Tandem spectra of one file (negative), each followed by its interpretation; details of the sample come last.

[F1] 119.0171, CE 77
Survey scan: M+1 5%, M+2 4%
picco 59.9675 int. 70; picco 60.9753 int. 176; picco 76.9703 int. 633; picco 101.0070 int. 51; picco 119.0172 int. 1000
Best ion formula, uncertain: C4H7O2S-. RT = 892 s.
Peaks:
60.9753 CHOS- loss of C3H6O
76.9703 CHO2S- loss of C3H6
101.0070 C4H5OS- loss of H2O
119.0172 precursor

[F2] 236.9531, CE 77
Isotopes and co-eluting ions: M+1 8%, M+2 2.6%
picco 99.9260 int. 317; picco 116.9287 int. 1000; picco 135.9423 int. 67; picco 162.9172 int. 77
Likely metal adduct ion. RT = 892 s

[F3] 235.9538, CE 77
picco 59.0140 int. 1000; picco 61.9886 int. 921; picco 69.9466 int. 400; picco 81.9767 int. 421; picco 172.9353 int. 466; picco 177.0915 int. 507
Likely inorganic or metal-containing ion. A better scan would help confirm this. RT = 892 s

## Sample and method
Species: Escherichia coli
Instrument: Thermo Orbitrap Exploris 240
Strain: clinical isolate
Dose: 4x MIC
Time: 4 h
Material: bacterial cell pellet
Title: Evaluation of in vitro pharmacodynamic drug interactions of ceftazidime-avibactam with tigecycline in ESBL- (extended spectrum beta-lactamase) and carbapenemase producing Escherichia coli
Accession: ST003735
